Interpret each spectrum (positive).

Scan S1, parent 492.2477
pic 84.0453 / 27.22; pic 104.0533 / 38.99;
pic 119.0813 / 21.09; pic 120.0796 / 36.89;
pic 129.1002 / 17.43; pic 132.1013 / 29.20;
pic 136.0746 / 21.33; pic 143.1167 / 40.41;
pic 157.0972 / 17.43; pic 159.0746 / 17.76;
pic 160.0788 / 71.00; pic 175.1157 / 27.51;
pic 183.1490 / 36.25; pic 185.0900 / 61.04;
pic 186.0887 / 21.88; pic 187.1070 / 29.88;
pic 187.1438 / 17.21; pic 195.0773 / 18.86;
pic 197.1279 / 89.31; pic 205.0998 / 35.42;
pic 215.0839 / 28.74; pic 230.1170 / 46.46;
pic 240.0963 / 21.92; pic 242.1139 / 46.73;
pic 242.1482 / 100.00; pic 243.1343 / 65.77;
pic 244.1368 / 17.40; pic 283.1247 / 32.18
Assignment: Fragments with one fitting formula: 84.0453 C4H6NO+. Possible markers: 84.0453 (glutamate or glutamine fragment). No confident formula. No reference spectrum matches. Elutes at 3.0 min.

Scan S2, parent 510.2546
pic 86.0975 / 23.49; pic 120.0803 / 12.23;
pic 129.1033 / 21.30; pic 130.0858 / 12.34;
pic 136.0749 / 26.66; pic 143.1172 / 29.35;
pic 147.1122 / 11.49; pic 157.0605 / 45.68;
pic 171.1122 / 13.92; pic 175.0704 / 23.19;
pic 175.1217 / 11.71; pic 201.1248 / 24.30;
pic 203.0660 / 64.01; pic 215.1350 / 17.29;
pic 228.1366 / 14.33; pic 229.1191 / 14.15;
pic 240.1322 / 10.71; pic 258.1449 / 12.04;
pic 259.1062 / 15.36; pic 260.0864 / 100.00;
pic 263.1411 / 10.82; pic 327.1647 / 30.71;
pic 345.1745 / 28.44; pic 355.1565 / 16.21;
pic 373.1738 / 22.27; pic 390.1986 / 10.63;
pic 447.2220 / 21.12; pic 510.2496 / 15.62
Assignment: Fragments with one fitting formula: 147.1122 C6H15N2O2+, 86.0975 C5H12N+. Possible markers: 86.0975 (leucine or isoleucine immonium). No confident formula. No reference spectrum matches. Elutes at 3.1 min.

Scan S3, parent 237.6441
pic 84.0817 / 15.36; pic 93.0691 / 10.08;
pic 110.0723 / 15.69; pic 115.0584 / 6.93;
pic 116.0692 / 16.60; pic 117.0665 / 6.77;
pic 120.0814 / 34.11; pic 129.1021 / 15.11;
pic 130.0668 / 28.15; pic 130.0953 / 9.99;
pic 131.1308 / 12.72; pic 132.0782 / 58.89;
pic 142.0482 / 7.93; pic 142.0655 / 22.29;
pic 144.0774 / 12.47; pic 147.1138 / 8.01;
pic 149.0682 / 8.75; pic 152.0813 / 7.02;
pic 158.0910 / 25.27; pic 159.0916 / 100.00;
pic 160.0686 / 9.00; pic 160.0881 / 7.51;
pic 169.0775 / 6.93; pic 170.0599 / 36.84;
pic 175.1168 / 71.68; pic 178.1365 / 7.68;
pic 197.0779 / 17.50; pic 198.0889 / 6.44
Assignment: No confident formula. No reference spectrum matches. Elutes at 3.0 min.

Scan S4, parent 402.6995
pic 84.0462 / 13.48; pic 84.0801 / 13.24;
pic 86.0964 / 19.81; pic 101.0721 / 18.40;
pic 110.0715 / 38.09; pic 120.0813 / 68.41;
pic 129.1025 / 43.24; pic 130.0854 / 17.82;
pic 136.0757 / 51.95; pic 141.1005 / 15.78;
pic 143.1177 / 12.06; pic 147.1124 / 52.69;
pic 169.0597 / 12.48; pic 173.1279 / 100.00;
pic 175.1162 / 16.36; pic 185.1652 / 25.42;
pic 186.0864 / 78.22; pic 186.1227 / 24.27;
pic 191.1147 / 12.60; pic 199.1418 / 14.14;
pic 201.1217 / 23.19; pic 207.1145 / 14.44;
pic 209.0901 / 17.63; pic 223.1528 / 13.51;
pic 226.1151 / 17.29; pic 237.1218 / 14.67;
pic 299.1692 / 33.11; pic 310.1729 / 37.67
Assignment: Fragments with one fitting formula: 86.0964 C5H12N+, 84.0801 C5H10N+. Possible markers: 86.0964 (leucine or isoleucine immonium). No confident formula. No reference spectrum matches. Elutes at 3.1 min.

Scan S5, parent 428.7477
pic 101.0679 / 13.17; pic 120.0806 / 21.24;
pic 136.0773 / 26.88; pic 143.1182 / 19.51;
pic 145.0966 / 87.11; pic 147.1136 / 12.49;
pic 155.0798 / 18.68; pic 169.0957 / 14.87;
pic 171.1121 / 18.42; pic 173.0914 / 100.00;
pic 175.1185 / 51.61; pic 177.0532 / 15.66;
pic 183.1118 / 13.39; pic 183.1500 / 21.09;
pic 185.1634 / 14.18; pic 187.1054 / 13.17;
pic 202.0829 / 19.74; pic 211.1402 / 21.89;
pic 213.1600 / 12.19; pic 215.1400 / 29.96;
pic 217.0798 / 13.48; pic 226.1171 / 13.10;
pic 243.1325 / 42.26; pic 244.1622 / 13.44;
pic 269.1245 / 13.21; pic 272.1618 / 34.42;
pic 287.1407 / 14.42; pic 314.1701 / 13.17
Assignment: Fragments with one fitting formula: 143.1182 C7H15N2O+. No confident formula. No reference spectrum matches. Elutes at 3.0 min.

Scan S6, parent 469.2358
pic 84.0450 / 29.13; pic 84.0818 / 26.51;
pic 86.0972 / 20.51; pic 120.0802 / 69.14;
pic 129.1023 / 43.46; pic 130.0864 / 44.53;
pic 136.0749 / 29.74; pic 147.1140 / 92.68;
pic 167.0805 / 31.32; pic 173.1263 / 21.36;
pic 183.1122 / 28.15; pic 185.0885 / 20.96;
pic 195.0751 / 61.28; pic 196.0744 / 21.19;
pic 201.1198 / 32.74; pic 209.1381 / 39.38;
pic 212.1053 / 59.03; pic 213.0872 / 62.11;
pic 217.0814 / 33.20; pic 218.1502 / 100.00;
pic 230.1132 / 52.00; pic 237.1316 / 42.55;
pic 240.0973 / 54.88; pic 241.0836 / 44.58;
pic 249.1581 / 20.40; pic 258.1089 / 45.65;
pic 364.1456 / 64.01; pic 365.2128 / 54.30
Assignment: Fragments with one fitting formula: 86.0972 C5H12N+, 84.0818 C5H10N+, 84.0450 C4H6NO+. Possible markers: 86.0972 (leucine or isoleucine immonium), 84.0818 (lysine or pipecolate immonium), 84.0450 (glutamate or glutamine fragment). No confident formula. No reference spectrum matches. Elutes at 3.1 min.

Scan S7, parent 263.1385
pic 84.0809 / 5.99 (C5H10N+ (C9H9NO3 lost)); pic 89.0387 / 15.59 (C7H5+ (C7H14N2O3 lost));
pic 91.0564 / 12.94; pic 93.0461 / 5.12;
pic 95.0593 / 6.85 (C5H7N2+ (C9H12O3 lost)); pic 103.0551 / 65.33 (C8H7+ (C6H12N2O3 lost));
pic 106.0427 / 10.14; pic 110.0689 / 21.90;
pic 112.0874 / 4.64; pic 115.0550 / 13.38 (C9H7+ (C5H12N2O3 lost));
pic 116.0737 / 6.31; pic 117.0337 / 54.74 (C8H5O+ (C6H14N2O2 lost));
pic 117.0633 / 6.58; pic 119.0530 / 4.86;
pic 120.0807 / 66.21; pic 121.0860 / 7.55;
pic 122.0780 / 5.23; pic 134.0397 / 19.25;
pic 142.0637 / 10.74 (C10H8N+ (C4H11NO3 lost)); pic 144.0829 / 7.34;
pic 145.0290 / 100.00 (C9H5O2+ (C5H14N2O lost)); pic 149.0592 / 25.61 (C9H9O2+ (C5H10N2O lost));
pic 160.0801 / 5.34; pic 170.0593 / 12.62 (C11H8NO+ (C3H11NO2 lost));
pic 171.0656 / 7.17; pic 177.0532 / 45.58 (C10H9O3+ (C4H10N2 lost));
pic 185.0721 / 6.04; pic 189.0805 / 4.86
Assignment: Likely formula C14H18N2O3 ([M+H]+, ion C14H19N2O3+). Class: Cinnamic acids and derivatives. Elutes at 2.9 min.
Ranked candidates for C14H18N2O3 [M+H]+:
  COc1cc(C=CC(=O)N2CCNCC2)ccc1O, p=33%
  none of these, p=67%

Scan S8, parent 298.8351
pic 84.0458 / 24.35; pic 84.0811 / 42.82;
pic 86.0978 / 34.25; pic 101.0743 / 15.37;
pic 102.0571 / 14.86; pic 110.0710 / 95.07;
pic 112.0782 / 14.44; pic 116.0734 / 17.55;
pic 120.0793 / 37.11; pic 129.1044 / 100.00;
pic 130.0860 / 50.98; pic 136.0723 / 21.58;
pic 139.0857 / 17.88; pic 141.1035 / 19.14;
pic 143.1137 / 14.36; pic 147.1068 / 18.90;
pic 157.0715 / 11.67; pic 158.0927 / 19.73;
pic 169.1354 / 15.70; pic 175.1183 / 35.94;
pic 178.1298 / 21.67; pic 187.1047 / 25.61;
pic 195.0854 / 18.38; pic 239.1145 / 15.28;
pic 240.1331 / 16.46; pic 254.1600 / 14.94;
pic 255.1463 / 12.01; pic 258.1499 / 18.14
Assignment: Fragments with one fitting formula: 84.0811 C5H10N+. Possible markers: 84.0811 (lysine or pipecolate immonium). No confident formula. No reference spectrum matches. Elutes at 3.0 min.

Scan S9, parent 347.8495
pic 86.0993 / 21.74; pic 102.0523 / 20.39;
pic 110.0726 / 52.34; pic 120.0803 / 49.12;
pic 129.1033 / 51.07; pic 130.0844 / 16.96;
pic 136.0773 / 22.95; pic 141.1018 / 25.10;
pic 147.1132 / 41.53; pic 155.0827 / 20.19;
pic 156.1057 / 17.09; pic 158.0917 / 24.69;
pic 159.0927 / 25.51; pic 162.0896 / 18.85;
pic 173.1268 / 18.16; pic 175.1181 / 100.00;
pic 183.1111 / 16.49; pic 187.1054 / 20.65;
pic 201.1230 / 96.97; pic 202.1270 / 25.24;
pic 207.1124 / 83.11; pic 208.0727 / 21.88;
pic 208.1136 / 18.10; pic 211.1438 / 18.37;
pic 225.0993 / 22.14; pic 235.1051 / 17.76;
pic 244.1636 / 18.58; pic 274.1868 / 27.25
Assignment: No confident formula. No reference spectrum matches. Elutes at 3.0 min.

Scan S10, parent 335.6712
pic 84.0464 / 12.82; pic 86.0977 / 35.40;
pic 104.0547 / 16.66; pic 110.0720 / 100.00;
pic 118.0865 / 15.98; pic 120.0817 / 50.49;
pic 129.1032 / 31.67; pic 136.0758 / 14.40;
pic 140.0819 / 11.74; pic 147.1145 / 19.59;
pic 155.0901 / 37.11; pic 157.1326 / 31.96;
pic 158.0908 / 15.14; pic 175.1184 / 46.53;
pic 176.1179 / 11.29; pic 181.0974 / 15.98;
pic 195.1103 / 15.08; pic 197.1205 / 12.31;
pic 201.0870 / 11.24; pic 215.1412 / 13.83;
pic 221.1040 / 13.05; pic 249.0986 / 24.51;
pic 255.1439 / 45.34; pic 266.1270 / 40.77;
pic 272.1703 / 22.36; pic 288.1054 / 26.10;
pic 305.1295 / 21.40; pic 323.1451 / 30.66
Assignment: Fragments with one fitting formula: 129.1032 C6H13N2O+, 118.0865 C5H12NO2+. No confident formula. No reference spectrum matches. Elutes at 3.1 min.

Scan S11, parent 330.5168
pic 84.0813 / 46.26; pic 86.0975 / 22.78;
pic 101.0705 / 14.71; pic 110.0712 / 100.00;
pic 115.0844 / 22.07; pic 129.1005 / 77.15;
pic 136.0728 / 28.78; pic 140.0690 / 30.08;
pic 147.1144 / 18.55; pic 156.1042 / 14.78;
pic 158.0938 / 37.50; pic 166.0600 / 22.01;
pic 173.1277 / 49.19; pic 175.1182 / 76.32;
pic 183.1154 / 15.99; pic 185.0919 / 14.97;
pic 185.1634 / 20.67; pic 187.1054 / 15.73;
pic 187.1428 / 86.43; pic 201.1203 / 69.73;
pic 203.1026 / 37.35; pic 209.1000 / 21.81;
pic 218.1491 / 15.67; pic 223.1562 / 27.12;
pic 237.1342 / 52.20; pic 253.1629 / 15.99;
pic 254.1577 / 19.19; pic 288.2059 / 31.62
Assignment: Fragments with one fitting formula: 101.0705 C4H9N2O+, 86.0975 C5H12N+, 84.0813 C5H10N+. Possible markers: 86.0975 (leucine or isoleucine immonium), 84.0813 (lysine or pipecolate immonium). No confident formula. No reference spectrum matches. Elutes at 2.9 min.

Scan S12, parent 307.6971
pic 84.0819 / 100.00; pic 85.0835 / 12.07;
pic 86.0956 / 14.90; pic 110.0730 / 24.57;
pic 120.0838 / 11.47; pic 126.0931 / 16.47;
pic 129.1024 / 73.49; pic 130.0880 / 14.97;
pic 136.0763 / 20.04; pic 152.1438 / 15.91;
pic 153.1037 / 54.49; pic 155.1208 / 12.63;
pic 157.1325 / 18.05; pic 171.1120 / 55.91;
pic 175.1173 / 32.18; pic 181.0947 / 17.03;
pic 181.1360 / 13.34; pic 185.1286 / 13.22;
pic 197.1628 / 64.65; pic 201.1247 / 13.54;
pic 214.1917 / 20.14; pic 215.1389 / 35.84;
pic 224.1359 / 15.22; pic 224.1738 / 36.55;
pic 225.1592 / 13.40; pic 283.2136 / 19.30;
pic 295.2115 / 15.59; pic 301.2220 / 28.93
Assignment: Fragments with one fitting formula: 86.0956 C5H12N+. No confident formula. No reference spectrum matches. Elutes at 3.0 min.

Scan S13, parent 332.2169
pic 84.0817 / 25.37 (C5H10N+); pic 86.0967 / 41.67 (C5H12N+);
pic 91.0551 / 9.08 (C7H7+); pic 102.0561 / 9.43;
pic 103.0524 / 8.72; pic 110.0719 / 71.24 (C5H8N3+);
pic 118.0656 / 26.51 (C8H8N+); pic 120.0810 / 56.59;
pic 129.1024 / 21.19 (C6H13N2O+); pic 130.0648 / 24.84 (C9H8N+);
pic 130.0834 / 12.42; pic 132.0784 / 10.27;
pic 136.0753 / 10.45 (C8H10NO+ (C7H20N2O4 lost)); pic 141.0646 / 10.51 (C6H9N2O2+ (C9H21NO3 lost));
pic 142.0630 / 13.38; pic 143.0739 / 11.64;
pic 144.0827 / 33.33; pic 146.0591 / 100.00 (C9H8NO+ (C6H22N2O4 lost));
pic 147.0429 / 10.80 (C9H7O2+ (C6H23N3O3 lost)); pic 158.0924 / 14.21 (C6H12N3O2+ (C9H18O3 lost));
pic 159.0922 / 10.51 (C10H11N2+ (C5H19NO5 lost)); pic 170.0607 / 18.86 (C11H8NO+ (C4H22N2O4 lost));
pic 173.1293 / 9.19 (C8H17N2O2+ (C7H13NO3 lost)); pic 177.0974 / 12.60;
pic 185.0993 / 9.67; pic 187.1429 / 11.58 (C9H19N2O2+ (C6H11NO3 lost));
pic 188.0696 / 60.55; pic 225.1031 / 17.68
Assignment: Likely formula C15H29N3O5 ([M+H]+, ion C15H30N3O5+). A better scan would help confirm this. Elutes at 3.1 min.
Ranked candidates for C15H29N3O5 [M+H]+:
  Thr-Val-Ile, CCC(C)C(NC(=O)C(NC(=O)C(N)C(C)O)C(C)C)C(=O)O, p=13%
  Thr-Val-Leu, CC(C)CC(NC(=O)C(NC(=O)C(N)C(C)O)C(C)C)C(=O)O, p=12%
  none of these, p=75%

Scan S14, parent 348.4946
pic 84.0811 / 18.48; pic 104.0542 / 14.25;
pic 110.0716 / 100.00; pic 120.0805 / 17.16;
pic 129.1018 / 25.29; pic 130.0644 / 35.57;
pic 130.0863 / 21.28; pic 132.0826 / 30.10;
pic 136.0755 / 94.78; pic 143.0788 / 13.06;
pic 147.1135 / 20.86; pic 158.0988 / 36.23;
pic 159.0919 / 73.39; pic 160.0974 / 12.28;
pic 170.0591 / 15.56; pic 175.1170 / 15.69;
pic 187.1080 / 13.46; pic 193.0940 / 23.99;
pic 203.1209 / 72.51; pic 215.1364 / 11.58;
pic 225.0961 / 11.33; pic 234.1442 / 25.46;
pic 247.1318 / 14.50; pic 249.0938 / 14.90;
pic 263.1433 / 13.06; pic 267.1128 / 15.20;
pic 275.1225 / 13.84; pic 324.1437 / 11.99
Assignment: Fragments with one fitting formula: 130.0644 C9H8N+, 84.0811 C5H10N+. Possible markers: 130.0644 (indole methylene), 84.0811 (lysine or pipecolate immonium). No confident formula. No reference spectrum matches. Elutes at 3.1 min.

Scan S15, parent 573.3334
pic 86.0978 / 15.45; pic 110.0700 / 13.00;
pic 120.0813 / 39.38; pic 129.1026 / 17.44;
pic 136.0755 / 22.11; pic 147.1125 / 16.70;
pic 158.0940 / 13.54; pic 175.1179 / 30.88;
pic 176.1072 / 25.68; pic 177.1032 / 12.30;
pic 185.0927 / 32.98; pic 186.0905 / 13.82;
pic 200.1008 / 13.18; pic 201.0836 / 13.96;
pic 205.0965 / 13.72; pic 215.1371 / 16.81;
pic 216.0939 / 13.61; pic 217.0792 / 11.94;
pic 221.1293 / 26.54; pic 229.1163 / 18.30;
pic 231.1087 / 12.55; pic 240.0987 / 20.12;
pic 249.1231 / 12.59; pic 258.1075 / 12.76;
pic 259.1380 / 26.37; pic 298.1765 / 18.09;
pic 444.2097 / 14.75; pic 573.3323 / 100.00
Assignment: Fragments with one fitting formula: 129.1026 C6H13N2O+. No confident formula. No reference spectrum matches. Elutes at 3.0 min.

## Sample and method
Species: Mus musculus
Acquired on: maXis
Study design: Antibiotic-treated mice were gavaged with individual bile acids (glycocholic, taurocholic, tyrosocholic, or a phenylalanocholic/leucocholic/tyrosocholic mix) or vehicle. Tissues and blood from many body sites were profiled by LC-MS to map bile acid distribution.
Run details: treatment: gavage of Taurocholic acid; health: healthy; method: C18 reverse phase, ESI positive, maXis Impact HD; background: antibiotic treated (ampicillin, vancomycin, neomycin, metronidazole); extract: methanol-water (7:3); material: caecum
Dataset: Antibiotic Mice All Tissue
Repository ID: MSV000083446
